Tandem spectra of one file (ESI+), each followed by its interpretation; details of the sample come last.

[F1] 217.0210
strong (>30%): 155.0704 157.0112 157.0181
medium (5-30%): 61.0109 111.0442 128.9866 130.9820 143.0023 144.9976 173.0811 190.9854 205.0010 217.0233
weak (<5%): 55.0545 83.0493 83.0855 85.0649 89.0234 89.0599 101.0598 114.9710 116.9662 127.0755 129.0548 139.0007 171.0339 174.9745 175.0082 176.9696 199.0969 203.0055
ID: No confident formula. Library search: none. Eluted at 0.8 min.

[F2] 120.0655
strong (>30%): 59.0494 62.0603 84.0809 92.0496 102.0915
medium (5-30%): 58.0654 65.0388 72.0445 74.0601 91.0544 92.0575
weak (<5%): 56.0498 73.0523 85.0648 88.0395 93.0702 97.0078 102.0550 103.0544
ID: Losses from the precursor: CH2O2 to 74.0601. Small ions: 74.0601 C3H8NO+, 72.0445 C3H6NO+, 62.0603 C2H8NO+, 59.0494 C3H7O+, 58.0654 C3H8N+. No confident formula. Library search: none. Eluted at 2.6 min.

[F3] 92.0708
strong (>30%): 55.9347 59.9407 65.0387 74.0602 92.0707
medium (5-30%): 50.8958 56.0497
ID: C3H10NO2+; most likely C3H9NO2 as [M+H]+. No structure assigned. Eluted at 1.1 min.

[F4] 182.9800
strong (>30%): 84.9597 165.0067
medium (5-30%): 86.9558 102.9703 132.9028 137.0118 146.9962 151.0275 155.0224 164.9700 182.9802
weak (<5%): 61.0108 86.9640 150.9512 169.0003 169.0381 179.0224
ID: Reads as calcium adduct ion (CaCH4N4O3Na+). Estimated probability 0.69. Eluted at 1.6 min.

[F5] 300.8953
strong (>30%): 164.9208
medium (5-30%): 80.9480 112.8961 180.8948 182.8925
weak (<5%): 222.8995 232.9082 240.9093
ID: Likely inorganic or metal-containing ion. Estimated probability 0.80. Eluted at 1.9 min.

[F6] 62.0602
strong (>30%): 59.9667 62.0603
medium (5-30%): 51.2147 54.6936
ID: Tentative composition C2H8NO+. May be an in-source fragment. Eluted at 1.0 min.

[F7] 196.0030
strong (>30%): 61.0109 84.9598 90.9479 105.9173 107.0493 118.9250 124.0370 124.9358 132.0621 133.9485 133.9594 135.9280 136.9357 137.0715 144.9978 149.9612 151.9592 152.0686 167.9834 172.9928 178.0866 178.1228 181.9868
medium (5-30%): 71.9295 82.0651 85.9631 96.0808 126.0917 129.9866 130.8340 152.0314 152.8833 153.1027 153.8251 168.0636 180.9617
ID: Likely inorganic or metal-containing ion. This scan alone may not settle the call. Estimated probability 0.78. Eluted at 3.2 min.

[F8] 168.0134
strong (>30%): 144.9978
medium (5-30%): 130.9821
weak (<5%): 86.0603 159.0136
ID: Likely inorganic or metal-containing ion. This scan alone may not settle the call. Estimated probability 0.78. Eluted at 2.9 min.

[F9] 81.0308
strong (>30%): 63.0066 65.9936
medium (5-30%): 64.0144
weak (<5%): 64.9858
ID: Tentative composition C3H6NaO+. This ion alone may not settle the call. Eluted at 1.0 min.

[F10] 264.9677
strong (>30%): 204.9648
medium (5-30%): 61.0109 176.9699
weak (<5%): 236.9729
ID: Likely inorganic or metal-containing ion. Estimated probability 0.80. Eluted at 2.7 min.

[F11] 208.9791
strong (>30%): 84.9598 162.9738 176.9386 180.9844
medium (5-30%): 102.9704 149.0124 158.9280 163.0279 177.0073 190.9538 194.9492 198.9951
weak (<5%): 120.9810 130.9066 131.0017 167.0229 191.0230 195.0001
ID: Reads as calcium adduct ion (CaC4H9O5S+). Estimated probability 0.72. Eluted at 1.7 min.

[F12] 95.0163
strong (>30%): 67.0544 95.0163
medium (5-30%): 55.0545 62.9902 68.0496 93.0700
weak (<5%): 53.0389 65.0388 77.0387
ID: C2H7O2S+; most likely C2H6O2S as [M+H]+. No structure assigned. Eluted at 2.1 min.

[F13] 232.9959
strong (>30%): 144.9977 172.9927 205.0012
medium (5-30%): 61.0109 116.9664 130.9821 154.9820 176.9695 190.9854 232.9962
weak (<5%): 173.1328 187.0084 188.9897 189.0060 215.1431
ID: Losses from the precursor: CO to 205.0012, C2H2O to 190.9854. No confident formula. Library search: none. Eluted at 3.1 min.

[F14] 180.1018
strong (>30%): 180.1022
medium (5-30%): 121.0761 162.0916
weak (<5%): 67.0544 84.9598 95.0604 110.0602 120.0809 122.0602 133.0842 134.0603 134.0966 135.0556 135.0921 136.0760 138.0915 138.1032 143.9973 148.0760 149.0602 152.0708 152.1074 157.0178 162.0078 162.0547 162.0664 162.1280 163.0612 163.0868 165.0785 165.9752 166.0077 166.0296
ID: C10H14NO2+; most likely C10H13NO2 as [M+H]+. No structure assigned. Estimated probability 0.74. Eluted at 2.4 min.
Peak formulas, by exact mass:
- 180.1022 precursor
- 165.0785 C9H11NO2+•
- 162.0916 C10H12NO+ loss of H2O
- 152.1074 C9H14NO+ loss of CO
- 152.0708 C8H10NO2+ loss of C2H4
- 149.0602 C9H9O2+ loss of CH5N
- 148.0760 C9H10NO+ loss of CH4O
- 138.0915 C8H12NO+ loss of C2H2O
- 136.0760 C8H10NO+ loss of C2H4O
- 134.0966 C9H12N+ loss of CH2O2
- 134.0603 C8H8NO+ loss of C2H6O
- 122.0602 C7H8NO+ loss of C3H6O
- 120.0809 C8H10N+ loss of C2H4O2
- 110.0602 C6H8NO+ loss of C4H6O
- 67.0544 C5H7+ loss of C5H7NO2

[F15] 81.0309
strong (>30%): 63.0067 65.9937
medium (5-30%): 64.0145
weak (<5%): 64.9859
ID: Tentative composition C3H6NaO+. This ion alone may not settle the call. Eluted at 2.0 min.

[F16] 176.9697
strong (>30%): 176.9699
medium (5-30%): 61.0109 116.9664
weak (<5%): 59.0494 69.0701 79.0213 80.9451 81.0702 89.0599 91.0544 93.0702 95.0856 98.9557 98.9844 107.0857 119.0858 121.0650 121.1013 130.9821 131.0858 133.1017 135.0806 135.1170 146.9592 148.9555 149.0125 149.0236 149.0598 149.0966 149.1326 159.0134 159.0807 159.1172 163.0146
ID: No confident formula. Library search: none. Eluted at 1.3 min.

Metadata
Acquired on: Q Exactive HF
Preparation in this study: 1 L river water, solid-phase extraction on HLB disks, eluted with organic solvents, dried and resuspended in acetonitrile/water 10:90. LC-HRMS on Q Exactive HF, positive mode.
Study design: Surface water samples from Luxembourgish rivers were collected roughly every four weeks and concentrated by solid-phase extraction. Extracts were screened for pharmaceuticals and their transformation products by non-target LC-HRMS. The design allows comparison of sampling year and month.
Setting: river, Luxembourg monitoring
Method: LC-HRMS Q Exactive HF, positive mode
Extract: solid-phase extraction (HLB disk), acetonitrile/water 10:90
Material: river surface water
Title: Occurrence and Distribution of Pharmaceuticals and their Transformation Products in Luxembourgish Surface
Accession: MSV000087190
